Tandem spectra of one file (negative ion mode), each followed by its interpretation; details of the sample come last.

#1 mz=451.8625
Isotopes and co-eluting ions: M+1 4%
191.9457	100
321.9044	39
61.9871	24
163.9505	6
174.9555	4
Reads as inorganic or metal-containing ion. Retention 10.2 min. Energy setting: 30.

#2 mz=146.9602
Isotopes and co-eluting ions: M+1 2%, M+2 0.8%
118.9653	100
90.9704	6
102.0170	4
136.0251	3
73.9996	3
Reads as inorganic or metal-containing ion. Retention 10.3 min. Energy setting: 30.

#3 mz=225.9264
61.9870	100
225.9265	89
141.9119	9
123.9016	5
Reads as inorganic or metal-containing ion. Retention 10.1 min. Energy setting: 30.

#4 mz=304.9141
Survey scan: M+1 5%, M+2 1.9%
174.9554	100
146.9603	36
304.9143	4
Reads as inorganic or metal-containing ion. This scan alone may not settle the call. Retention 10.3 min. Energy setting: 30.

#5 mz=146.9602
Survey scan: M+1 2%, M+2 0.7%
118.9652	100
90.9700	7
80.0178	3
Reads as inorganic or metal-containing ion. Retention 10.2 min. Energy setting: 30.

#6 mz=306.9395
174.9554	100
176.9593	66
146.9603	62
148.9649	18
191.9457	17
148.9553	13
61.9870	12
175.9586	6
Reads as inorganic or metal-containing ion. The spectrum may be mixed. Retention 10.1 min. Energy setting: 30.

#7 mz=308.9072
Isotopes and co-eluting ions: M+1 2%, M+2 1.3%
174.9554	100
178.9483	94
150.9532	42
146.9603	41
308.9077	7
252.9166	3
Reads as inorganic or metal-containing ion. Retention 10.2 min. Energy setting: 30.

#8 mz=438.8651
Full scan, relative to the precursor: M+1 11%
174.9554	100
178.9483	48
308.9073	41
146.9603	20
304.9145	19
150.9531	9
Reads as inorganic or metal-containing ion. Retention 10.2 min. Energy setting: 30.

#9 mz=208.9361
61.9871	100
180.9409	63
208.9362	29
Reads as inorganic or metal-containing ion. Retention 10.1 min. Energy setting: 30.

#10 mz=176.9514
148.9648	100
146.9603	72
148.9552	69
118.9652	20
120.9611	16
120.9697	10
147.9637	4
Reads as inorganic or metal-containing ion. The spectrum may be mixed. Retention 10.2 min. Energy setting: 30.

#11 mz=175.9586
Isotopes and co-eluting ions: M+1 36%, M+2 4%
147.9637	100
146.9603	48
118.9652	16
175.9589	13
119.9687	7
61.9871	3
Reads as inorganic or metal-containing ion. Retention 10.1 min. Energy setting: 30.

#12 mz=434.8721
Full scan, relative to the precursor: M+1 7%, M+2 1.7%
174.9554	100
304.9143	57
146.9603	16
Reads as inorganic or metal-containing ion. Retention 10.3 min. Energy setting: 30.

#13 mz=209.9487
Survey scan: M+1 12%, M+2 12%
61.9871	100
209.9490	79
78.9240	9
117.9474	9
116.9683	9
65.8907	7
Reads as inorganic or metal-containing ion. Retention 10.1 min. Energy setting: 30.

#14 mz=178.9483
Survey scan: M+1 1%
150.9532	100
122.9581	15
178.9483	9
Reads as inorganic or metal-containing ion. This scan alone may not settle the call. Retention 10.2 min. Energy setting: 30.

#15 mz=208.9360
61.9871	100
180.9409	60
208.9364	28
Reads as inorganic or metal-containing ion. Retention 10.3 min. Energy setting: 30.

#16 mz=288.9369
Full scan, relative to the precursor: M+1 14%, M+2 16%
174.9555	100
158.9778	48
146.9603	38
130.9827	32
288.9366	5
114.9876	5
Reads as inorganic or metal-containing ion. Retention 10.2 min. Energy setting: 30.

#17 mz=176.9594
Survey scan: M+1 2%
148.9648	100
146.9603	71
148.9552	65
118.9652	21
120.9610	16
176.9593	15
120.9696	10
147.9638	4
Reads as inorganic or metal-containing ion. Retention 10.2 min. Energy setting: 30.

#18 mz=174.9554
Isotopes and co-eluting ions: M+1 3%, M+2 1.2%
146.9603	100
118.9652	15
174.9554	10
Likely calcium adduct ion: CaC3H3O6-. Retention 10.1 min. Energy setting: 30.

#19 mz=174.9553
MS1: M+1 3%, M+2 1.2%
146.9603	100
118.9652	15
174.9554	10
Reads as inorganic or metal-containing ion. This scan alone may not settle the call. Retention 10.2 min. Energy setting: 30.

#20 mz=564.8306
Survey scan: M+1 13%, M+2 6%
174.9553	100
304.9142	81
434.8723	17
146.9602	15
Reads as inorganic or metal-containing ion. Retention 10.2 min. Energy setting: 30.

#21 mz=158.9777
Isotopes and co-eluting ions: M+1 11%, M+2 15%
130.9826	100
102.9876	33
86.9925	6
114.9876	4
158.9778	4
Likely magnesium adduct ion: MgC3H3O6-. Retention 10.2 min. Energy setting: 30.

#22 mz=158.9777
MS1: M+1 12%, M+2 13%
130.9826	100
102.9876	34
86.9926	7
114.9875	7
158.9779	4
Likely magnesium adduct ion: MgC3H3O6-. Retention 10.1 min. Energy setting: 30.

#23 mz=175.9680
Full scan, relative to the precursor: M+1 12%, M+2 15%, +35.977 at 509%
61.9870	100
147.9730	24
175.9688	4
Reads as inorganic or metal-containing ion. Retention 10.1 min. Energy setting: 30.

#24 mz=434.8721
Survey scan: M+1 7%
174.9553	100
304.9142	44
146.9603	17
Reads as inorganic or metal-containing ion. Retention 10.1 min. Energy setting: 30.

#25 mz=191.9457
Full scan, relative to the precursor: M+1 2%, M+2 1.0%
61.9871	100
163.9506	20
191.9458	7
Reads as inorganic or metal-containing ion. Retention 10.2 min. Energy setting: 30.

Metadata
Source: Arabidopsis thaliana
MS platform: Thermo Q Exactive HF hybrid Orbitrap
Material: plant tissue
Method: HILIC amide, negative mode
Dataset: Arabidopsis Nit1 knockout metabolomics
Repository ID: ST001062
